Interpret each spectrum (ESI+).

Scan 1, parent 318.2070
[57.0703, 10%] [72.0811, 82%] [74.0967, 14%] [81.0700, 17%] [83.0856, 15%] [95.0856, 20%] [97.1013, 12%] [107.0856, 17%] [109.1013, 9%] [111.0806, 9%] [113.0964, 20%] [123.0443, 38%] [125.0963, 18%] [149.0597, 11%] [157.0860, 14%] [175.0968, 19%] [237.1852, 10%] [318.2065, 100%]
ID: Low-mass fragments fit 125.0963 C8H13O+, 123.0443 C7H7O2+, 113.0964 C7H13O+, 107.0856 C8H11+, 95.0856 C7H11+, 83.0856 C6H11+, 81.0700 C6H9+, 72.0811 C4H10N+. Ranked ion formulas (unconfirmed): C19H28NO3+ 0.87. Top candidate: [M+H]+ of C19H27NO3. Retention 263 s.

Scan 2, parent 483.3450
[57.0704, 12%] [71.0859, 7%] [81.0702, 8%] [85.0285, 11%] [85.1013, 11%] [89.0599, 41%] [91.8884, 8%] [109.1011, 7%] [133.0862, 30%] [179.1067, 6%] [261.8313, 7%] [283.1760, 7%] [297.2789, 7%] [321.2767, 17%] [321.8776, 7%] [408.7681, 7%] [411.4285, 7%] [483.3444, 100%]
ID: Tentative composition C29H48NaO4+. This ion alone may not settle the call. Retention 403 s.

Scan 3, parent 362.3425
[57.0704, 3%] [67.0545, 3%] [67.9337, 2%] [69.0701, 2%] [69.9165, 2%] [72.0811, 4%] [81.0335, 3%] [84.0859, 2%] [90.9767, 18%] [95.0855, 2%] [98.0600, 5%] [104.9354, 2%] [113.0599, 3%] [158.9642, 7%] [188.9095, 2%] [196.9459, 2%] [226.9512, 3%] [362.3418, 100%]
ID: Low-mass fragments fit 113.0599 C6H9O2+, 98.0600 C5H8NO+, 95.0855 C7H11+, 81.0335 C5H5O+, 72.0811 C4H10N+, 69.0701 C5H9+, 67.0545 C5H7+, 57.0704 C4H9+. Retention 481 s.

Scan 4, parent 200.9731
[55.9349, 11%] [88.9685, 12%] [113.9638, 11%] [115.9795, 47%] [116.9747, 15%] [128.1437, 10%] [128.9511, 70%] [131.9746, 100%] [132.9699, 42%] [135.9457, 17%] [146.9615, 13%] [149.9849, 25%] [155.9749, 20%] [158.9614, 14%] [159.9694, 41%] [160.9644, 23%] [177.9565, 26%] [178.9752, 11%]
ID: Reads as iron adduct ion (FeC5H7NO4+). Retention 582 s.

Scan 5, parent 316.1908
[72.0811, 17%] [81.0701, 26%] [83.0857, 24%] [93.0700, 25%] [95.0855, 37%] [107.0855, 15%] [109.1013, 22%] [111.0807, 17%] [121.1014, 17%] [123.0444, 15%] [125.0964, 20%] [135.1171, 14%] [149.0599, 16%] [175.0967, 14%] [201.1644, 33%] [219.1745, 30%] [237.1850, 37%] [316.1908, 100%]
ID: Tentative composition C19H26NO3+. Retention 251 s.
Possible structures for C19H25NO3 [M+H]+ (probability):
  solanapyrone L, CC1CCCC2C=CC(C)C(C)(c3cc(O)c(C=N)c(=O)o3)C12: 0.14
  something else: 0.86

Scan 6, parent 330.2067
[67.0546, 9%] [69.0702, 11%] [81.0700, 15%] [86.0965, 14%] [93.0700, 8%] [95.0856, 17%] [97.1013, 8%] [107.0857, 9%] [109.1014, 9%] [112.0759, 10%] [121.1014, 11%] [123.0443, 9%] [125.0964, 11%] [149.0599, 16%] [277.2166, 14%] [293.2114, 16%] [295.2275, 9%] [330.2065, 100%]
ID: Tentative composition C20H28NO3+. Retention 269 s.

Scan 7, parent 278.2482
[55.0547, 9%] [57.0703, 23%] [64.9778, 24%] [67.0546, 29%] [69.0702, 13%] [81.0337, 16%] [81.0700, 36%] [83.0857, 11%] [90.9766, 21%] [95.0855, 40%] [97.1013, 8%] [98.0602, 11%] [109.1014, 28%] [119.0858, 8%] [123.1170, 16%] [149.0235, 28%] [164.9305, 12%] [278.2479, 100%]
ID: C18H32NO+; most likely C18H31NO as [M+H]+. No structure assigned. Retention 386 s.

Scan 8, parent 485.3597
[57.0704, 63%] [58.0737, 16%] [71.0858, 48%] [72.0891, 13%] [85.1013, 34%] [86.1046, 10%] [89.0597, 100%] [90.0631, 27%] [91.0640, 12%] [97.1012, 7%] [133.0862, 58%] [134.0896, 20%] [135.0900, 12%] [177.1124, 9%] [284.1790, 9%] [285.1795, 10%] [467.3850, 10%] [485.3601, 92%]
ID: C29H50NaO4+; most likely C29H50O4 as [M+Na]+. No structure assigned. This ion alone may not settle the call. Retention 358 s.

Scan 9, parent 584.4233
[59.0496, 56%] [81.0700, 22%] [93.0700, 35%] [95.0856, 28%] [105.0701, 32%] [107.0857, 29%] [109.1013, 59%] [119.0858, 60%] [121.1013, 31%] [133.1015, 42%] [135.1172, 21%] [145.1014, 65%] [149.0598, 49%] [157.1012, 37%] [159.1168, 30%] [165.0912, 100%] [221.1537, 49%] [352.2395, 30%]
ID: Low-mass fragments fit 157.1012 C12H13+, 145.1014 C11H13+, 133.1015 C10H13+, 119.0858 C9H11+, 109.1013 C8H13+, 105.0701 C8H9+, 93.0700 C7H9+, 59.0496 C3H7O+. Ranked ion formulas (unconfirmed): C36H59NO3P+ 0.13. Retention 437 s.

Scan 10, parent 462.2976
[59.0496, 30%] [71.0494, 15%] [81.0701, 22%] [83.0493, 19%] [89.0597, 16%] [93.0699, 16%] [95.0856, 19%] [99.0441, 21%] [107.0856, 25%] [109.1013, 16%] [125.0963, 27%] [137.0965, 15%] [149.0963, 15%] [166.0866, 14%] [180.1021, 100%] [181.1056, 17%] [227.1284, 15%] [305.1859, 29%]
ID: Low-mass fragments fit 125.0963 C8H13O+, 109.1013 C8H13+, 107.0856 C8H11+, 99.0441 C5H7O2+, 95.0856 C7H11+, 83.0493 C5H7O+, 81.0701 C6H9+, 59.0496 C3H7O+. Ranked ion formulas (unconfirmed): C23H45NO6P+ 0.54. Top candidate: [M+H]+ of C23H44NO6P. Retention 233 s.

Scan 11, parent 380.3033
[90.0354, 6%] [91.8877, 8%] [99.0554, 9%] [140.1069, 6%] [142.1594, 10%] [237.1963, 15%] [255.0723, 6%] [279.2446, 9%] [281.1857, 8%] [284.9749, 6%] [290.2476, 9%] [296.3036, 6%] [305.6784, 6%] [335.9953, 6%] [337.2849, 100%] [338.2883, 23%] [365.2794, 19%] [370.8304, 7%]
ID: Low-mass fragments fit 142.1594 C9H20N+, 140.1069 C8H14NO+, 99.0554 C4H7N2O+. Retention 460 s.

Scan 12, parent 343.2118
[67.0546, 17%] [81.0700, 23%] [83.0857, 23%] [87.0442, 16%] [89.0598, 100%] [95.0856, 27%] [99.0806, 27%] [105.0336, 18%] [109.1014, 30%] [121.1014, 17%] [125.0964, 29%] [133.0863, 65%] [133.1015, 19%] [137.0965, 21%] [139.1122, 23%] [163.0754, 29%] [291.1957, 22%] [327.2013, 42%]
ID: C18H31O6+; most likely C18H30O6 as [M+H]+. No structure assigned. Retention 292 s.

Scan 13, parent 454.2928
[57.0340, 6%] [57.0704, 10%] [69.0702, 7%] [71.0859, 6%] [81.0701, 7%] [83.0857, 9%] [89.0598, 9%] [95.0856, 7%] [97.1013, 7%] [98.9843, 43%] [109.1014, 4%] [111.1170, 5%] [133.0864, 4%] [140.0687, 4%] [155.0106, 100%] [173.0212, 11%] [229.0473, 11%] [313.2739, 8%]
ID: The ion is C21H45NO7P+. This scan alone may not settle the call. Retention 315 s.

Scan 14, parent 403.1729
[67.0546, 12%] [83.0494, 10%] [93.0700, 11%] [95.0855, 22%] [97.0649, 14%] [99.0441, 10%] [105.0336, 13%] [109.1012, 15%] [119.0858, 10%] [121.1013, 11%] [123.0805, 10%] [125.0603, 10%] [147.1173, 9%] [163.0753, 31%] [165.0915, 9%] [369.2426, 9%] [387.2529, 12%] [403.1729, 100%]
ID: Fragment formulas: 163.0753 C10H11O2+, 109.1012 C8H13+, 95.0855 C7H11+. Tentative composition C20H28NaO7+. Retention 279 s.

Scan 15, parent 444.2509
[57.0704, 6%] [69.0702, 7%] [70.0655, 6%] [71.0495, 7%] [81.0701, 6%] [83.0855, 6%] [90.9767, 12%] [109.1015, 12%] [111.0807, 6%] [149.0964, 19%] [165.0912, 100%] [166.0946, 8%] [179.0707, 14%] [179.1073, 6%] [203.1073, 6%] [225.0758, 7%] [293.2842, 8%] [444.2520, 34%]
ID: C27H35NNaO3+; most likely C27H35NO3 as [M+Na]+. No structure assigned. This ion alone may not settle the call. Retention 387 s.

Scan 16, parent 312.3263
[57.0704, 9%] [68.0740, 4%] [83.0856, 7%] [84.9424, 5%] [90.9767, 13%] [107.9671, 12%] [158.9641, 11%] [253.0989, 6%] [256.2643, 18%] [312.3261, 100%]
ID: Neutral losses: C4H8 to 256.2643. The ion is C20H42NO+. Retention 434 s.

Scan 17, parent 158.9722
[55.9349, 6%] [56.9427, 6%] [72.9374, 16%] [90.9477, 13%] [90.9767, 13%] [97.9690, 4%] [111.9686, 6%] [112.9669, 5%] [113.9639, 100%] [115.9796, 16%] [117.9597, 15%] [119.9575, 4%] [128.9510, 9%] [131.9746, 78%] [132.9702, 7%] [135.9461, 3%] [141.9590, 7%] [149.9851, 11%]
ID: Reads as inorganic or metal-containing ion. Retention 503 s.

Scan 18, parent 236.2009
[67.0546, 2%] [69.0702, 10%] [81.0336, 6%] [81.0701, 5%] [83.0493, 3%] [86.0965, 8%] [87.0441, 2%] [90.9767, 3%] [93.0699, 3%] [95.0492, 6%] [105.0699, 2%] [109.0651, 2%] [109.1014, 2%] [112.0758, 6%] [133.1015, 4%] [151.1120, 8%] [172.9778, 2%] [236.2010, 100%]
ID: Fragment formulas: 151.1120 C10H15O+, 112.0758 C6H10NO+, 86.0965 C5H12N+, 69.0702 C5H9+. Probably FA 10:2 amide of piperidine, C15H25NO, as [M+H]+. Retention 327 s.

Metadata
Source: Homo sapiens
Acquired on: Q Exactive
Study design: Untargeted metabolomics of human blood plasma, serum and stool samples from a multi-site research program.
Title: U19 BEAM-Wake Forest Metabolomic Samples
